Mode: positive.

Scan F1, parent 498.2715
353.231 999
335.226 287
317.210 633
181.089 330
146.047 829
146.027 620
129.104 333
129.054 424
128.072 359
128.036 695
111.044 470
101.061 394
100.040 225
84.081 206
Low-mass fragments fit 101.061 C5H9O2+, 100.040 C4H6NO2+, 84.081 C5H10N+. Often a marker: 84.081 (lysine or pipecolate immonium); isomers are possible. Retention time: 180 s.

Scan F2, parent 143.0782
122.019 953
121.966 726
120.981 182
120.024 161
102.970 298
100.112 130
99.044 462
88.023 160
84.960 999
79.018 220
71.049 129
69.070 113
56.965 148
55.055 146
Low-mass fragments fit 69.070 C5H9+. Retention time: 184 s.

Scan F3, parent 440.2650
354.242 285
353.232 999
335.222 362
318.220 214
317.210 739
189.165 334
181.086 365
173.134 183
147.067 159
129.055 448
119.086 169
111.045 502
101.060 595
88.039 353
Formula candidates: C23H38NO7+ (score 0.59, explains 93%). Under C23H38NO7+: fragment formulas: 353.232 C20H33O5+, 335.222 C20H31O4+, 317.210 C20H29O3+, 189.165 C14H21+, 181.086 C10H13O3+, 129.055 C6H9O3+, 119.086 C9H11+, 111.045 C6H7O2+, 101.060 C5H9O2+. Retention time: 173 s.

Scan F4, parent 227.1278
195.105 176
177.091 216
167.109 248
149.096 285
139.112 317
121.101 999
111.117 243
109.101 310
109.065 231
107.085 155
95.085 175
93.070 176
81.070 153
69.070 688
Precursor loses C5H8O4 to 95.085, C6H10O4 to 81.070. Low-mass fragments fit 121.101 C9H13+, 111.117 C8H15+, 109.101 C8H13+, 107.085 C8H11+, 95.085 C7H11+, 93.070 C7H9+, 81.070 C6H9+, 69.070 C5H9+. Retention time: 179 s.

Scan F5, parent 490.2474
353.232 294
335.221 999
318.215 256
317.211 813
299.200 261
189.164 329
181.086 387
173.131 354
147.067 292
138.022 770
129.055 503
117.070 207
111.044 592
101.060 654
Low-mass fragments fit 117.070 C9H9+. Retention time: 174 s.

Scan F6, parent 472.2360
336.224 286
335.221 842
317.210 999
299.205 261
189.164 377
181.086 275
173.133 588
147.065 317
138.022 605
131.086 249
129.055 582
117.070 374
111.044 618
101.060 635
Low-mass fragments fit 173.133 C13H17+, 131.086 C10H11+, 117.070 C9H9+. Retention time: 182 s.

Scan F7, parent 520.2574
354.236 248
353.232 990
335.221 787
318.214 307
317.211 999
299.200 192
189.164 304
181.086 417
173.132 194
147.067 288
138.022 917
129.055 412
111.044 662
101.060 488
No confident match or formula. Retention time: 178 s.

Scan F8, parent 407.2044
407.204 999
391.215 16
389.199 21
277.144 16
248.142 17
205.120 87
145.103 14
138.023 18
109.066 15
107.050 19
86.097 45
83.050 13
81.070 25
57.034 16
Low-mass fragments fit 109.066 C7H9O+, 107.050 C7H7O+, 86.097 C5H12N+, 83.050 C5H7O+, 81.070 C6H9+, 57.034 C3H5O+. Often a marker: 86.097 (leucine or isoleucine immonium); isomers are possible. Retention time: 177 s.

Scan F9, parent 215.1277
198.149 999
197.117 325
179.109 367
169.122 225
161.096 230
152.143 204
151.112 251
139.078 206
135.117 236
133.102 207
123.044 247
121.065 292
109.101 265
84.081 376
Precursor loses H2O to 197.117, CH2O2 to 169.122, 3 H2O to 161.096, CH2O2 + H2O to 151.112. Low-mass fragments fit 152.143 C10H18N+, 135.117 C10H15+, 109.101 C8H13+, 84.081 C5H10N+. Often a marker: 84.081 (lysine or pipecolate immonium); isomers are possible. Retention time: 188 s.

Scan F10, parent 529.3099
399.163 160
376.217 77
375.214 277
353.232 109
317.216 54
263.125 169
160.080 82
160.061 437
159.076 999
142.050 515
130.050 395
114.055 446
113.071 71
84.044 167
Low-mass fragments fit 142.050 C6H8NO3+, 130.050 C5H8NO3+, 114.055 C5H8NO2+, 113.071 C5H9N2O+, 84.044 C4H6NO+. Often a marker: 84.044 (glutamate or glutamine fragment); isomers are possible. Retention time: 177 s.

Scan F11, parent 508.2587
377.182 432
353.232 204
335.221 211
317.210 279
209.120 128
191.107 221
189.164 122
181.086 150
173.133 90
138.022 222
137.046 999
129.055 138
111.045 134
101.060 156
Low-mass fragments fit 173.133 C13H17+, 111.045 C6H7O2+. Retention time: 177 s.

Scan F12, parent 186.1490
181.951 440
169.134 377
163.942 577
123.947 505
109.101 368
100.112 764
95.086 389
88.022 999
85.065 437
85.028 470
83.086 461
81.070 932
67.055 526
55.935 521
Ion formula C10H20NO2+; adduct and structure open. Some main peaks are unassigned, so the spectrum may be mixed. Retention time: 174 s.

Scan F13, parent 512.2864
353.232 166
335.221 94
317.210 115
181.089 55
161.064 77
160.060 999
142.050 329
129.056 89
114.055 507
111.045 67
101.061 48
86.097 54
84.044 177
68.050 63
Low-mass fragments fit 142.050 C6H8NO3+, 114.055 C5H8NO2+, 86.097 C5H12N+, 84.044 C4H6NO+, 68.050 C4H6N+. Often a marker: 84.044 (glutamate or glutamine fragment); isomers are possible. Retention time: 180 s.

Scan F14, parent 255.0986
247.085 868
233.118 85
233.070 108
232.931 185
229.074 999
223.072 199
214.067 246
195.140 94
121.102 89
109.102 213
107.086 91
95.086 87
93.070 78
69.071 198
Precursor loses CH4O to 223.072. Low-mass fragments fit 121.102 C9H13+, 109.102 C8H13+, 107.086 C8H11+, 95.086 C7H11+, 93.070 C7H9+, 69.071 C5H9+. Retention time: 170 s.

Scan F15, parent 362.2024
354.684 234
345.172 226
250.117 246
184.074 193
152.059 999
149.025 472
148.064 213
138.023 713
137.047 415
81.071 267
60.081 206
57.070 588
Low-mass fragments fit 81.071 C6H9+, 60.081 C3H10N+, 57.070 C4H9+. Retention time: 183 s.

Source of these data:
Species: Mus musculus
Instrument: Q-Exactive
Preparation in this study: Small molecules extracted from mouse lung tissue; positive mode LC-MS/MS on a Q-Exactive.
Medium: high-fat diet
Method: positive mode LC-MS/MS, Q-Exactive
Genotype: LDLR knockout
Treatment: air control
Latitude and longitude as deposited: 32.84 N, 117.26 W
Time: 6 weeks
Setting: On counter
Material: lung tissue
Project: Mouse Lung Tissue Extract
